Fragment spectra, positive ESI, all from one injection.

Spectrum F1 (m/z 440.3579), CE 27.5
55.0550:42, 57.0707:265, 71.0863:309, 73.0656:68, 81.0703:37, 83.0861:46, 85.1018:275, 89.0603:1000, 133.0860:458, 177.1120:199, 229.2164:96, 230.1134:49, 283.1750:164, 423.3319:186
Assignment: Losses from the precursor: NH3 to 423.3319. Fragments: 133.0860 C6H13O3+, 89.0603 C4H9O2+, 71.0863 C5H11+. [M+NH4]+ of C22H46O7; a weak lead is CCCCCCCCCCOCCOCCOCCOCCOCCOCCO or something close to it. Class: Organooxygen compounds. Confidence 0.64.
Possible structures for C22H46O7 [M+NH4]+ (probability): CCCCCCCCCCOCCOCCOCCOCCOCCOCCO (0.64); CC(C)CCCCCCCOCCOCCOCCOCCOCCOCCO (0.06); not listed (0.30)

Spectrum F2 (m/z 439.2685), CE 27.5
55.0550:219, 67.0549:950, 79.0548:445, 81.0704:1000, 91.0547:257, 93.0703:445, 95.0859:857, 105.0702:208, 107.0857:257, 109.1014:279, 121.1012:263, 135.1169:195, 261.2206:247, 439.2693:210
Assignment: Main product ions: 95.0859 C7H11+, 81.0704 C6H9+, 79.0548 C6H7+, 67.0549 C5H7+. Best ion formula, uncertain: C24H39O7+. Confidence 0.77.

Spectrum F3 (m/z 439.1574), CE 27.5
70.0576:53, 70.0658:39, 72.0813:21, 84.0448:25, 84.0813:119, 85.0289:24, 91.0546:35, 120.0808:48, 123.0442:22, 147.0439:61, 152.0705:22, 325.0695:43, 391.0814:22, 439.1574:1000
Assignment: Low-mass fragments fit 120.0808 C8H10N+, 91.0546 C7H7+, 85.0289 C4H5O2+, 84.0813 C5H10N+, 84.0448 C4H6NO+.

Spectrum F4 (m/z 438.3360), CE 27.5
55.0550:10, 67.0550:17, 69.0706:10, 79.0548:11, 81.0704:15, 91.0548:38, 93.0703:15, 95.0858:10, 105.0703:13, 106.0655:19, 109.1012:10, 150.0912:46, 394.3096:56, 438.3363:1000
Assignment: Low-mass fragments fit 150.0912 C9H12NO+, 106.0655 C7H8N+, 93.0703 C7H9+, 91.0548 C7H7+, 81.0704 C6H9+.

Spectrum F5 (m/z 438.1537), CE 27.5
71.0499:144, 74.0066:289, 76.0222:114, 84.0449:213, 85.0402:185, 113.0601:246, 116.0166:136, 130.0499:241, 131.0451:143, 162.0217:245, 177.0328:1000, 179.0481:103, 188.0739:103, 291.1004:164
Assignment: Tentative formulas, best first: C16H28N3O9S+ 0.69. If C16H28N3O9S+: fragments: 177.0328 C5H9N2O3S+, 162.0217 C5H8NO3S+, 130.0499 C5H8NO3+, 113.0601 C6H9O2+, 84.0449 C4H6NO+, 74.0066 C2H4NS+.

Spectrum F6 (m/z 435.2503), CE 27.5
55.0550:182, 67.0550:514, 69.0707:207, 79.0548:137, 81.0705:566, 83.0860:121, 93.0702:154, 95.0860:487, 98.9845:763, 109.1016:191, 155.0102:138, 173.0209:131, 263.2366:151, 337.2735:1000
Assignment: Losses from the precursor: H3PO4 to 337.2735. A weak lead: LPA 18:2, C21H39O7P, [M+H]+. Confidence 0.50.

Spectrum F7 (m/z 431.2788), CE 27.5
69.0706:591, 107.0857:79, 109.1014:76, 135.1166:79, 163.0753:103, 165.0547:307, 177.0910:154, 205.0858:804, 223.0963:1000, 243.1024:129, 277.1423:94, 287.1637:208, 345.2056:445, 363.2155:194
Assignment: Assigned ions: 243.1024 C15H15O3+, 223.0963 C12H15O4+, 205.0858 C12H13O3+, 177.0910 C11H13O2+, 165.0547 C9H9O3+, 69.0706 C5H9+. Ion C26H39O5+, likely [M+H]+ of C26H38O5; structure open. Confidence 0.90.
Possible structures for C26H38O5 [M+H]+ (probability): CC(C)=CCC1(C)C(=O)C(C(=O)C(C)C)=C(O)C2=C1OC(C)(C)C1CCC(C)(O)C1C2 (0.19); C=C(C)C1CCC(C)(O)C1CC1=C(O)C(C)(CC=C(C)C)C(=O)C(C(=O)C(C)C)=C1O (0.13); C=C(C)C1CC(CC2=C(O)C(C)(CC=C(C)C)C(=O)C(C(=O)C(C)C)=C2O)C(C)(O)C1 (0.04); CCC(C)C(=O)C1C(=O)C2(CC=C(C)C)CC3C(CC(C(C)(C)O)C3(C)C)(C1=O)C2=O (0.03); not listed (0.61)

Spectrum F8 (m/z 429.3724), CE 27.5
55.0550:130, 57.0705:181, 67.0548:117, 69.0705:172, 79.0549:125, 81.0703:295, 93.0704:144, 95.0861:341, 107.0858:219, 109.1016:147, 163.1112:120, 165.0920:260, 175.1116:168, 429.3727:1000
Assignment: Fragments: 165.0920 C10H13O2+, 107.0858 C8H11+, 95.0861 C7H11+, 81.0703 C6H9+. Ion C29H49O2+, likely [M+H]+ of C29H48O2; structure open. Class: Steroids and steroid derivatives. Confidence 0.84.
Possible structures for C29H48O2 [M+H]+ (probability): CCC(CCC(C)C1CCC2C3C(=O)C=C4CC(O)CCC4(C)C3CCC12C)C(C)C (0.44); Stigmastane-3,6-dione, CCC(CCC(C)C1CCC2C3CC(=O)C4CC(=O)CCC4(C)C3CCC12C)C(C)C (0.09); CCC(CCC(C)C1CCC2C3C(=O)C(=O)C4CCCCC4(C)C3CCC12C)C(C)C (0.08); 1alpha-Hydroxyvitamin D5, C=C1C(=CC=C2CCCC3(C)C2CCC3C(C)CCC(CC)C(C)C)CC(O)CC1O (0.05); not listed (0.34)

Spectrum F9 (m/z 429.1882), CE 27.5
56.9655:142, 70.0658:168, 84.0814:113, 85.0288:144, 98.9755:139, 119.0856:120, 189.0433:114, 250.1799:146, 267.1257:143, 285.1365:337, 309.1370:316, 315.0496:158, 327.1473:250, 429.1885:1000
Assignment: Low-mass fragments fit 119.0856 C9H11+, 85.0288 C4H5O2+, 84.0814 C5H10N+.

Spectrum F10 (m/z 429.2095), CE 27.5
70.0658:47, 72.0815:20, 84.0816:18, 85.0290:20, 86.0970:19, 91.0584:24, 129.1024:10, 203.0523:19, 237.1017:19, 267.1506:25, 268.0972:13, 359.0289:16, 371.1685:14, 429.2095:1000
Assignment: Low-mass fragments fit 129.1024 C6H13N2O+, 86.0970 C5H12N+, 85.0290 C4H5O2+.

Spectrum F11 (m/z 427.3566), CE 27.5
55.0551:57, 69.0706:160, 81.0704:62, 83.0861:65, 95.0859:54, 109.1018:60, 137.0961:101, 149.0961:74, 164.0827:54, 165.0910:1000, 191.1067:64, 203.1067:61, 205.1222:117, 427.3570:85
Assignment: Main product ions: 205.1222 C13H17O2+, 165.0910 C10H13O2+, 149.0961 C10H13O+, 137.0961 C9H13O+, 83.0861 C6H11+, 69.0706 C5H9+. Ion C29H47O2+, likely [M+H]+ of C29H46O2; structure open. Class: Prenol lipids. Confidence 0.84.
Possible structures for C29H46O2 [M+H]+ (probability): CC(C)=CCCC(C)=CCCC(C)CCCC1(C)CCc2c(C)c(O)c(C)c(C)c2O1 (0.49); not listed (0.51)

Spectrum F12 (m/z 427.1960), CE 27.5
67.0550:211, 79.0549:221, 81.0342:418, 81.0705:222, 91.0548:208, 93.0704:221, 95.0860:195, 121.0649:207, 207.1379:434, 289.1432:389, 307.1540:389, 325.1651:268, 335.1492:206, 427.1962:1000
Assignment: Best ion formula, uncertain: C21H31O9+. Confidence 0.85.

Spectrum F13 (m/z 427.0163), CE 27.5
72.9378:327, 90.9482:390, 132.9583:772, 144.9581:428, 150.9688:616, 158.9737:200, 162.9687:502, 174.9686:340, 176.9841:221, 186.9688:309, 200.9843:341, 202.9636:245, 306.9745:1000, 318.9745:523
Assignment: Reads as inorganic or metal-containing ion. Confidence 0.80.

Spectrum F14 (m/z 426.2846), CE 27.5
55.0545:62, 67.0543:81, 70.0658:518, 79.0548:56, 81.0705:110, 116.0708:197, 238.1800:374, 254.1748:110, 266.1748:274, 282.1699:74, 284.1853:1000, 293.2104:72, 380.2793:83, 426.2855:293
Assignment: Fragments: 284.1853 C15H26NO4+, 70.0658 C4H8N+. Best ion formula, uncertain: C23H40NO6+. Confidence 0.77.

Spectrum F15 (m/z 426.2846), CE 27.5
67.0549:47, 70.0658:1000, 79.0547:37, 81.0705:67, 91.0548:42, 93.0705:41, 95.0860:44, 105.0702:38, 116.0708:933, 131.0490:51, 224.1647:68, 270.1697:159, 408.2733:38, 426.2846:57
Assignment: Fragment formulas: 270.1697 C14H24NO4+, 224.1647 C13H22NO2+, 116.0708 C5H10NO2+, 70.0658 C4H8N+. Ion C23H40NO6+, likely [M+H]+ of C23H39NO6; structure open. Class: Carboxylic acids and derivatives. Confidence 0.75.

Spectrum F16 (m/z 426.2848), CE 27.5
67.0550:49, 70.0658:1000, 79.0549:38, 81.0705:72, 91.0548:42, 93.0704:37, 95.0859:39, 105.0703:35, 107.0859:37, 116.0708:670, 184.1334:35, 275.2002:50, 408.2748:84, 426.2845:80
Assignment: Main product ions: 408.2748 C23H38NO5+, 275.2002 C18H27O2+, 116.0708 C5H10NO2+, 81.0705 C6H9+, 70.0658 C4H8N+, 67.0550 C5H7+. Ion C23H40NO6+, likely [M+H]+ of C23H39NO6; structure open. Class: Carboxylic acids and derivatives. Confidence 0.77.

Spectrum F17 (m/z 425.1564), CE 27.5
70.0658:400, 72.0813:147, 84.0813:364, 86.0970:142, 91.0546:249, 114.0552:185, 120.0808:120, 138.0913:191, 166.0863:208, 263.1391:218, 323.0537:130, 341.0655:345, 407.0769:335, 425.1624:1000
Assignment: Low-mass fragments fit 138.0913 C8H12NO+, 114.0552 C5H8NO2+, 91.0546 C7H7+, 84.0813 C5H10N+, 72.0813 C4H10N+.

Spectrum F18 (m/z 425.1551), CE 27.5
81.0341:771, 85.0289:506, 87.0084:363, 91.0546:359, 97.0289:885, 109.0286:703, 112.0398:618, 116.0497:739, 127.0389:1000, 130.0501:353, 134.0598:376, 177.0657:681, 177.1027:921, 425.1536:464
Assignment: Tentative formulas, best first: C19H25N2O9+ 0.65. The first would be C19H24N2O9 as [M+H]+. If C19H25N2O9+: assigned ions: 177.1027 C10H13N2O+, 127.0389 C6H7O3+.

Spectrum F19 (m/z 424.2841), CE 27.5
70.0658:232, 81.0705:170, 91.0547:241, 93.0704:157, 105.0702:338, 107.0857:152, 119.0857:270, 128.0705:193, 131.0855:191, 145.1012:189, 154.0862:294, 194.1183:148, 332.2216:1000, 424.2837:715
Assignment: Peaks explained: 154.0862 C8H12NO2+, 105.0702 C8H9+. Composition C27H38NO3+; not identified further. Confidence 0.99.

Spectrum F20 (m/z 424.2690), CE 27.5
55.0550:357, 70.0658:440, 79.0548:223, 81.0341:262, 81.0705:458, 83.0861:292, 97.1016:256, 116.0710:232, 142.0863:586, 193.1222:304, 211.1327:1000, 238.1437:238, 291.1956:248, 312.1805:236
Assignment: Fragments: 211.1327 C12H19O3+, 142.0863 C7H12NO2+. Best ion formula, uncertain: C23H38NO6+. Confidence 0.78.

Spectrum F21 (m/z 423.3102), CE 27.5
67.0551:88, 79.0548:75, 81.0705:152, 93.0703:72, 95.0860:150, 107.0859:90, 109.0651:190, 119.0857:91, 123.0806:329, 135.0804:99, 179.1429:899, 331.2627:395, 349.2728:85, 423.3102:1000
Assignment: Fragments: 179.1429 C12H19O+, 135.0804 C9H11O+, 123.0806 C8H11O+, 109.0651 C7H9O+, 95.0860 C7H11+, 81.0705 C6H9+. Ion C25H43O5+, likely [M+H]+ of C25H42O5; structure open. Confidence 0.83.
Possible structures for C25H42O5 [M+H]+ (probability): CCCCCc1oc(C=CCCCCCCCCC(=O)OCC(O)CO)c(C)c1C (in silico) (0.16); not listed (0.84)

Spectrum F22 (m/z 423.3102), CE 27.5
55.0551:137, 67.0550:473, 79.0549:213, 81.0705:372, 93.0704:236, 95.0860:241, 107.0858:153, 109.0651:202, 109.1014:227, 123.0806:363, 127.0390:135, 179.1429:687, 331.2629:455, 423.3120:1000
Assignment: Fragment formulas: 179.1429 C12H19O+, 67.0550 C5H7+. Ion C25H43O5+, likely [M+H]+ of C25H42O5; structure open. Confidence 0.80.
Possible structures for C25H42O5 [M+H]+ (probability): CCCCCc1oc(C=CCCCCCCCCC(=O)OCC(O)CO)c(C)c1C (in silico) (0.16); not listed (0.84)

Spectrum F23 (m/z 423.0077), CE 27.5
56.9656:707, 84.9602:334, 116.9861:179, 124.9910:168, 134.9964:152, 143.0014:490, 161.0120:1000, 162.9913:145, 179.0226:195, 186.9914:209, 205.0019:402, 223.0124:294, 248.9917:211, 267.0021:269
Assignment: Reads as metal adduct ion. Confidence 0.62.

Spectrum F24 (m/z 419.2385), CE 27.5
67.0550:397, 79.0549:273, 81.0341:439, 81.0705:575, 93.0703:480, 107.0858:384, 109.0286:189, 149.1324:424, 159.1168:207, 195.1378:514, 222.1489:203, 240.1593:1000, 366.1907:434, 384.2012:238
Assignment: Low-mass fragments fit 149.1324 C11H17+, 107.0858 C8H11+, 93.0703 C7H9+, 81.0705 C6H9+, 81.0341 C5H5O+. Tentative formulas, best first: C19H35N2O8+ 0.36.

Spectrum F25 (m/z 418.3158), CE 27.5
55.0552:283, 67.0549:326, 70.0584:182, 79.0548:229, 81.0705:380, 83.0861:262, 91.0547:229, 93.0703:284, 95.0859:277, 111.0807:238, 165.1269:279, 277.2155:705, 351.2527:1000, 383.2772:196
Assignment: Ion C22H44NO6+, likely [M+NH4]+ of C22H40O6; structure open. Confidence 0.76.

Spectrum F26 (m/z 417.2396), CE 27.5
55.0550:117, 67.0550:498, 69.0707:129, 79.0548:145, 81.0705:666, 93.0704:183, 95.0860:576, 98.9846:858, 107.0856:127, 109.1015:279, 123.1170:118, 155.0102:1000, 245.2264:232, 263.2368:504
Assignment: Main product ions: 155.0102 C3H8O5P+, 98.9846 H4O4P+, 81.0705 C6H9+. Best ion formula, uncertain: C21H38O6P+. Confidence 0.64.
Possible structures for C21H37O6P [M+H]+ (probability): CPA(18:2(9Z,12Z)/0:0), CCCCCC=CCC=CCCCCCCCC(=O)OCC1COP(=O)(O)O1 (0.43); not listed (0.57)

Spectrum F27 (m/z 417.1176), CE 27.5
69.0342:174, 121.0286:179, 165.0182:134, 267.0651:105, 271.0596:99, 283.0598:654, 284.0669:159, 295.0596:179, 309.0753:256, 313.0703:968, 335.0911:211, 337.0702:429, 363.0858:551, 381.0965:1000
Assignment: Losses from the precursor: 2 H2O to 381.0965, 3 H2O to 363.0858. Peaks explained: 381.0965 C21H17O7+, 313.0703 C17H13O6+, 283.0598 C16H11O5+, 165.0182 C8H5O4+, 121.0286 C7H5O2+, 69.0342 C4H5O+. [M+H]+ of C21H20O9; a weak lead is CC1OC(c2c(O)cc(O)c3c(=O)cc(-c4ccc(O)cc4)oc23)C(O)C(O)C1O or something close to it. Class: Flavonoids. Confidence 0.51.
Possible structures for C21H20O9 [M+H]+ (probability): CC1OC(c2c(O)cc(O)c3c(=O)cc(-c4ccc(O)cc4)oc23)C(O)C(O)C1O (0.28); not listed (0.72)

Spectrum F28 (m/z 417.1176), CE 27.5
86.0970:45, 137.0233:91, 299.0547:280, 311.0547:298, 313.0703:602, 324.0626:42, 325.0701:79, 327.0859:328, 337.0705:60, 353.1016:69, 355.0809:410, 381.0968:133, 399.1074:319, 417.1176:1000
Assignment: Losses from the precursor: H2O to 399.1074, 2 H2O to 381.0968, CH2O2 + H2O to 353.1016. Assigned ions: 399.1074 C21H19O8+, 355.0809 C19H15O7+, 311.0547 C17H11O6+. Ion C21H21O9+, likely [M+H]+ of C21H20O9; structure open. Class: Flavonoids. Confidence 0.94.
Possible structures for C21H20O9 [M+H]+ (probability): CC1OC(c2c(O)cc(O)c3c(=O)cc(-c4ccc(O)c(O)c4)oc23)CC(O)C1O (0.12); CC1OC(c2c(O)cc3oc(-c4ccc(O)c(O)c4)cc(=O)c3c2O)CC(O)C1O (0.04); not listed (0.84)

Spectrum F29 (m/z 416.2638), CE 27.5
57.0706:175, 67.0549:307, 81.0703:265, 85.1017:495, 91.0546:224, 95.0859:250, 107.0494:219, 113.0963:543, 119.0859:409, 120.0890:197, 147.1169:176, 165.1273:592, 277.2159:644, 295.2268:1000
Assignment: Main product ions: 295.2268 C18H31O3+, 277.2159 C18H29O2+, 165.1273 C11H17O+, 113.0963 C7H13O+. Best ion formula, uncertain: C21H38NO7+. Confidence 0.51.

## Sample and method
Source given for the study: Passiflora edulis
Mass spectrometer: Q Exactive
Study: Reference metabolome of Passiflora edulis, several tissues, redundant spectra removed
